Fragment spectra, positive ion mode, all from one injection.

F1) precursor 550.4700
strong (>30%): 89.060 133.086
medium (5-30%): 55.055 [C4H7+] 57.070 [C4H9+] 69.070 [C5H9+] 71.086 [C5H11+] 81.070 [C6H9+] 83.086 [C6H11+] 85.101 [C6H13+] 95.086 [C7H11+] 97.101 [C7H13+] 109.101 [C8H13+] 111.117 [C8H15+] 177.112 283.175 [C12H27O7+] 311.294 533.442 [C30H61O7+]
weak (<5%): 59.050 [C3H7O+] 73.065 87.044 125.132 [C9H17+] 447.348
Identity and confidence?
[M+NH4]+ of C30H60O7; a weak lead is CCCCCCCCC=CCCCCCCCCOCCOCCOCCOCCOCCOCCO or something close to it. RT = 6.0 min.
Chance of each structure for C30H60O7 [M+NH4]+: CCCCCCCCC=CCCCCCCCCOCCOCCOCCOCCOCCOCCO: 0.62; other: 0.38

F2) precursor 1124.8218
strong (>30%): 89.060 [C4H9O2+] 133.086 [C6H13O3+]
medium (5-30%): 57.070 [C4H9+] 71.086 [C5H11+] 73.065 [C4H9O+] 83.086 [C6H11+] 85.101 [C6H13+] 87.044 [C4H7O2+] 97.101 [C7H13+] 117.091 [C6H13O2+] 131.070 [C6H11O3+] 177.112 [C8H17O4+] 447.347 [C28H47O4+]
weak (<5%): 69.070 73.029 90.063 107.070 111.117 113.060 161.118 175.097 448.352
What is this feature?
[M+NH4]+ of C56H114O20; a weak lead is CCCCCCCCCCCCCCCCCCOCCOCCOCCOCCOCCOCCOCCOCCOCCOCCOCCOCCOCCOCCOCCOCCOCCOCCOCCO or something close to it. RT = 6.2 min.
Chance of each structure for C56H114O20 [M+NH4]+: CCCCCCCCCCCCCCCCCCOCCOCCOCCOCCOCCOCCOCCOCCOCCOCCOCCOCCOCCOCCOCCOCCOCCOCCOCCO: 0.41; other: 0.59

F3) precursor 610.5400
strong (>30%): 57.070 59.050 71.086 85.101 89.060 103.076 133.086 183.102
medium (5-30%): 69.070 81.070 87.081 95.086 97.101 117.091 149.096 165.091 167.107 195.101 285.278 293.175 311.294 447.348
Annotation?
By mass alone: 97.101 C7H13+, 95.086 C7H11+, 89.060 C4H9O2+, 85.101 C6H13+, 81.070 C6H9+, 71.086 C5H11+, 69.070 C5H9+, 59.050 C3H7O+, 57.070 C4H9+. No formula scored well. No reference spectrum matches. RT = 6.3 min

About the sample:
Organism or sample type: Homo sapiens
Instrument: Q Exactive
Clinical group: healthy
Method: C18 positive ESI, Q Exactive
Material: vagina
Extract: ethanol-water (9:1)
Study: Amerindians UrbanizationGradient
Tags: feces, urine, skin, urban
Accession: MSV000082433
